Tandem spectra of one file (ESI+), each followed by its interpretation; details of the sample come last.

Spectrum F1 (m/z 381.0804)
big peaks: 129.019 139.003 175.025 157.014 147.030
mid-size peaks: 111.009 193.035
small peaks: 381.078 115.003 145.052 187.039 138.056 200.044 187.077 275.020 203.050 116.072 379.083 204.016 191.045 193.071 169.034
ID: Ion formula probably C15H18NaO10+. A better scan would help confirm this. Eluted at 0.3 min.
Peaks:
m/z 381.078 C15H18NaO10+ (precursor)
m/z 193.035 C6H9O7+
m/z 175.025 C6H7O6+
m/z 157.014 C6H5O5+
m/z 147.030 C5H7O5+
m/z 129.019 C5H5O4+
m/z 115.003 C4H3O4+
m/z 111.009 C5H3O3+

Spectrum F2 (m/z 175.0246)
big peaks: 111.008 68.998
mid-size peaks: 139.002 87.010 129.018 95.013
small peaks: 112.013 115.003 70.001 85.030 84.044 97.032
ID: Ion formula C6H7O6+; adduct and structure open. Class: Carboxylic acids and derivatives. Eluted at 0.3 min.
Structure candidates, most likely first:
Citric acid, O=C(O)CC(O)(CC(=O)O)C(=O)O as [M+H-H2O]+: 0.30
Aconitic acid, O=C(O)C=C(CC(=O)O)C(=O)O as [M+H]+: 0.11
3,4-dihydroxyhexa-2,4-dienedioic acid, O=C(O)C=C(O)C(O)=CC(=O)O as [M+H]+: 0.05
other: 0.54
Peaks:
m/z 129.018 C5H5O4+ (loss of CH2O2)
m/z 115.003 C4H3O4+ (loss of C2H4O2)
m/z 111.008 C5H3O3+ (loss of CH2O2 + H2O)
m/z 95.013 C5H3O2+ (loss of CH4O4)
m/z 68.998 C3HO2+

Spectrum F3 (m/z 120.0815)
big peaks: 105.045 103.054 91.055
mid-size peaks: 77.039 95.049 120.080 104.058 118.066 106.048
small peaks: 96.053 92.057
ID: Ion formula C8H10N+; adduct and structure open. Possibly formed in the source. Eluted at 0.6 min.
Peaks:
m/z 120.080 C8H10N+ (precursor)
m/z 103.054 C8H7+ (loss of NH3)
m/z 91.055 C7H7+ (loss of CH3N)
m/z 77.039 C6H5+ (loss of C2H5N)

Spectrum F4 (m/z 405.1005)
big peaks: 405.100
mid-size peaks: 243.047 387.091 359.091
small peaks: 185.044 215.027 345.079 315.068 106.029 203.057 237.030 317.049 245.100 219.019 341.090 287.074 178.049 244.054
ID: Mass differences fit H2O to 387.091, C2H4O2 to 345.079, C6H10O5 to 243.047. Eluted at 0.7 min.

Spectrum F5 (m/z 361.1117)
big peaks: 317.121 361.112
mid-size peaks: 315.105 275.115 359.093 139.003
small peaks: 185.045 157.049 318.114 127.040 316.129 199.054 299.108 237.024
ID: Ion C13H22NaO10+, likely [M+Na]+ of C13H22O10; structure open. Eluted at 0.8 min.
Peaks:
m/z 361.112 C13H22NaO10+ (precursor)
m/z 317.121 C12H22NaO8+ (loss of CO2)
m/z 315.105 C12H20NaO8+ (loss of CH2O2)
m/z 275.115 C12H19O7+ (loss of CH3NaO3)
m/z 237.024 C5H10NaO9+
m/z 185.045 C8H9O5+
m/z 157.049 C5H10NaO4+
m/z 127.040 C6H7O3+

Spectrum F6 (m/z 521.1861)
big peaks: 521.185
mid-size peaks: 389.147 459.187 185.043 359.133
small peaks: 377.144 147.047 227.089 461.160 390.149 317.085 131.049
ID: Ion formula probably C20H34NaO14+. Eluted at 1.6 min.
Peaks:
m/z 521.185 C20H34NaO14+ (precursor)
m/z 459.187 C19H32NaO11+ (loss of CH2O3)
m/z 389.147 C17H25O10+
m/z 359.133 C14H24NaO9+
m/z 317.085 C11H18NaO9+
m/z 227.089 C9H16NaO5+
m/z 185.043 C6H10NaO5+
m/z 131.049 C9H7O+

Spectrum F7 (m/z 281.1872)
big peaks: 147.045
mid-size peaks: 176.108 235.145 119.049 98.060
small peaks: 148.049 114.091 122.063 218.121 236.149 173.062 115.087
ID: Formula candidates: C15H25N2O3+ 0.83. Top candidate: [M+H]+ of C15H24N2O3. Under C15H25N2O3+: fragments: 235.145 C13H19N2O2+, 176.108 C11H14NO+, 147.045 C9H7O2+, 119.049 C8H7O+, 114.091 C6H12NO+, 98.060 C5H8NO+. Mass differences fit C2H6O to 235.145. Eluted at 1.6 min.

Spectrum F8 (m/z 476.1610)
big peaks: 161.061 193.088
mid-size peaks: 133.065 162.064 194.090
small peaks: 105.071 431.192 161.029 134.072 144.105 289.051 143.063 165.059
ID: Ion formula probably C20H30NO10S+. Eluted at 1.7 min.
Peaks:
m/z 193.088 C11H13O3+
m/z 161.061 C10H9O2+
m/z 133.065 C9H9O+
m/z 105.071 C8H9+

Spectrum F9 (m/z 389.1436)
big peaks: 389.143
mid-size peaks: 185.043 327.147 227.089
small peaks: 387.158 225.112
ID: Ion formula probably C15H26NaO10+. Eluted at 2.0 min.
Structure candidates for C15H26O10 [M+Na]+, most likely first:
CCCCOC(=O)C(O)CCC(=O)OC1OC(CO)C(O)C(O)C1O (in silico): 0.10
CCC(=O)OCC(COC1OC(CO)C(O)C(O)C1O)OC(=O)CC: 0.03
other: 0.87
Peaks:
m/z 389.143 C15H26NaO10+ (precursor)
m/z 227.089 C9H16NaO5+
m/z 225.112 C10H18NaO4+
m/z 185.043 C6H10NaO5+

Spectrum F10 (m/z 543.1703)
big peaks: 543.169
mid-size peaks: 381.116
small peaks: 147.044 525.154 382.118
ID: Ion formula probably C22H32NaO14+. A better scan would help confirm this. Eluted at 2.9 min.
Peaks:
m/z 543.169 C22H32NaO14+ (precursor)
m/z 381.116 C16H22NaO9+

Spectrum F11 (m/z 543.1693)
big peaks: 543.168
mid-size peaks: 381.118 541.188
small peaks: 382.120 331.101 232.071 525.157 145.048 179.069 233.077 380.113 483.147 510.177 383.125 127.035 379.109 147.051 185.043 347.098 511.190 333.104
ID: Ion formula probably C22H32NaO14+. Eluted at 3.0 min.
Peaks:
m/z 543.168 C22H32NaO14+ (precursor)
m/z 483.147 C20H28NaO12+ (loss of C2H4O2)
m/z 381.118 C16H22NaO9+
m/z 331.101 C12H20NaO9+
m/z 179.069 C8H12NaO3+
m/z 145.048 C4H10NaO4+

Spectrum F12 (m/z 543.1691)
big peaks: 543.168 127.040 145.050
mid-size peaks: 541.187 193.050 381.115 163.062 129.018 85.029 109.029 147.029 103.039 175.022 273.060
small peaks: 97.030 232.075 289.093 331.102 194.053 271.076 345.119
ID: Ion formula probably C22H32NaO14+. Eluted at 3.0 min.
Peaks:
m/z 543.168 C22H32NaO14+ (precursor)
m/z 381.115 C16H22NaO9+
m/z 331.102 C12H20NaO9+
m/z 289.093 C12H17O8+
m/z 273.060 C9H14NaO8+
m/z 271.076 C19H11O2+
m/z 232.075 C13H12O4+•
m/z 193.050 C10H9O4+
m/z 175.022 C4H8NaO6+
m/z 163.062 C6H11O5+
m/z 147.029 C5H7O5+
m/z 145.050 C6H9O4+
m/z 129.018 C5H5O4+
m/z 127.040 C6H7O3+
m/z 109.029 C6H5O2+
m/z 103.039 C4H7O3+
m/z 85.029 C4H5O2+

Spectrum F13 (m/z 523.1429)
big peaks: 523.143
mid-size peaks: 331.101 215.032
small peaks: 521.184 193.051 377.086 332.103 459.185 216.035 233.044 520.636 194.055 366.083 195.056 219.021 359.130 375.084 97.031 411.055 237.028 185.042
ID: [M+Na]+ of C22H28O13; probably COc1cc2ccc(=O)oc2cc1OC1OC(COC2OC(C)C(O)C(O)C2O)C(O)C(O)C1O or a near isomer. Class: Coumarins and derivatives. Eluted at 3.0 min.
Peaks:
m/z 523.143 C22H28NaO13+ (precursor)
m/z 377.086 C16H18NaO9+
m/z 331.101 C12H20NaO9+
m/z 215.032 C10H8NaO4+
m/z 193.051 C10H9O4+

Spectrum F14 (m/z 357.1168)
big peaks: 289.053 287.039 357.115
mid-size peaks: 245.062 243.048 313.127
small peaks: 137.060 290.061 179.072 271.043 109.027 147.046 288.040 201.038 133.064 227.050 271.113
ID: Ion C14H22NaO9+, likely [M+Na]+ of C14H22O9; structure open. Eluted at 3.1 min.
Structure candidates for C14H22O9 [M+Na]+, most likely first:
C=CC(C)(C)OC1OC(COC(=O)CC(=O)O)C(O)C(O)C1O (in silico): 0.09
CC(C)=CCOC1OC(COC(=O)CC(=O)O)C(O)C(O)C1O (in silico): 0.03
other: 0.88
Peaks:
m/z 357.115 C14H22NaO9+ (precursor)
m/z 313.127 C13H22NaO7+ (loss of CO2)
m/z 289.053 C9H14NaO9+ (loss of C5H8)
m/z 287.039 C9H12NaO9+ (loss of C5H10)
m/z 271.043 C9H12NaO8+ (loss of C5H10O)
m/z 243.048 C8H12NaO7+
m/z 201.038 C6H10NaO6+
m/z 179.072 C10H11O3+
m/z 137.060 C8H9O2+
m/z 109.027 C4H6NaO2+

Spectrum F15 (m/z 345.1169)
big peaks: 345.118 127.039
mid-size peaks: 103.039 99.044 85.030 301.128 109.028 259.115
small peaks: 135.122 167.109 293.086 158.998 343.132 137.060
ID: Formula candidates: C19H21O4S+ 0.75. Top candidate: [M+H]+ of C19H20O4S. Under C19H21O4S+: assigned ions: 301.128 C18H21O2S+, 293.086 C15H17O4S+, 259.115 C16H19OS+, 167.109 C10H15O2+, 137.060 C8H9O2+, 127.039 C6H7O3+, 109.028 C6H5O2+, 103.039 C4H7O3+, 99.044 C5H7O2+, 85.030 C4H5O2+. Mass differences fit CO2 to 301.128, C3H2O3 to 259.115. Eluted at 3.2 min.

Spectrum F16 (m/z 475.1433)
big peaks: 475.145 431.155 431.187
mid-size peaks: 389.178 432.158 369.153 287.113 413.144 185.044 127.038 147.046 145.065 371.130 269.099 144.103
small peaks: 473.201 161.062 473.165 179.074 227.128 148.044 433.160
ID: Ion formula probably C18H28NaO13+. Eluted at 3.3 min.
Peaks:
m/z 475.145 C18H28NaO13+ (precursor)
m/z 431.155 C17H28NaO11+ (loss of CO2)
m/z 413.144 C17H26NaO10+ (loss of CH2O3)
m/z 369.153 C16H26NaO8+
m/z 227.128 C12H19O4+
m/z 185.044 C6H10NaO5+
m/z 147.046 C9H7O2+
m/z 145.065 C10H9O+
m/z 127.038 C4H8NaO3+

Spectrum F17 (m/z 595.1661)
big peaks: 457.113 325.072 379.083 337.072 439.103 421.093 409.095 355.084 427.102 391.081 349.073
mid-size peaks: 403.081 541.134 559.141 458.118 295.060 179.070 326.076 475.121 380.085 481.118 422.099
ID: Ion formula C27H31O15+; adduct and structure open. Eluted at 3.4 min.

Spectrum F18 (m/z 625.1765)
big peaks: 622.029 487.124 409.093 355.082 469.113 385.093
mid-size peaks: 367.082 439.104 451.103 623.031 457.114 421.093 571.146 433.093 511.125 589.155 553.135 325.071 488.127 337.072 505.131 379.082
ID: Ion formula C28H33O16+; adduct and structure open. Some main peaks are unassigned, so the spectrum may be mixed. Eluted at 3.5 min.

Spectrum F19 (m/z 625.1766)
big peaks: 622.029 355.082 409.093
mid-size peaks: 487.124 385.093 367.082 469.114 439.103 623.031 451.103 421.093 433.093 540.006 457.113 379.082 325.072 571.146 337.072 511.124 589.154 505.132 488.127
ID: Ion formula C28H33O16+; adduct and structure open. Some main peaks are unassigned, so the spectrum may be mixed. Eluted at 3.5 min.

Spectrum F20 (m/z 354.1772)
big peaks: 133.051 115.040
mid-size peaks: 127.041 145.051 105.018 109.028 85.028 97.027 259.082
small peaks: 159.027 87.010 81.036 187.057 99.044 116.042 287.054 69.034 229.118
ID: Low-mass fragments fit 115.040 C5H7O3+, 105.018 C3H5O4+, 85.028 C4H5O2+. Eluted at 3.8 min.

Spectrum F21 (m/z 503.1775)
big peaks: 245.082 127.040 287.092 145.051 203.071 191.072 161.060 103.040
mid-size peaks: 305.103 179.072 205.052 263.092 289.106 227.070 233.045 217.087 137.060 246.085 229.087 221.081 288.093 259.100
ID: Ion C22H31O13+, likely [M+H]+ of C22H30O13; structure open. Eluted at 3.9 min.
Peaks:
m/z 305.103 C16H17O6+
m/z 263.092 C14H15O5+
m/z 245.082 C14H13O4+
m/z 233.045 C12H9O5+
m/z 229.087 C14H13O3+
m/z 227.070 C14H11O3+
m/z 221.081 C12H13O4+
m/z 217.087 C13H13O3+
m/z 205.052 C11H9O4+
m/z 203.071 C12H11O3+
m/z 191.072 C11H11O3+
m/z 179.072 C10H11O3+
m/z 161.060 C10H9O2+
m/z 145.051 C6H9O4+
m/z 137.060 C8H9O2+
m/z 127.040 C6H7O3+
m/z 103.040 C4H7O3+

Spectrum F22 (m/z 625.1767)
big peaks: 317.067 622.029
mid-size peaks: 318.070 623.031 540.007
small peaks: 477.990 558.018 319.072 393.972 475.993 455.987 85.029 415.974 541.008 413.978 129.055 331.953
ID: Ion formula C28H33O16+; adduct and structure open. Class: Flavonoids. A better scan would help confirm this. Eluted at 4.0 min.
Peaks:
m/z 317.067 C16H13O7+

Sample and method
Source given for the study: food metagenome
Mass spectrometer: maXis
Setting: solid material, frozen
Extract: ethanol-water (19:1)
Method: C18 reverse phase UHPLC, ESI positive, Bruker maXis impact HD
Material: Lime_raw
Food category: food_source_plant
Dataset: GFOP - Food - Beverage - Data set 1
Tags: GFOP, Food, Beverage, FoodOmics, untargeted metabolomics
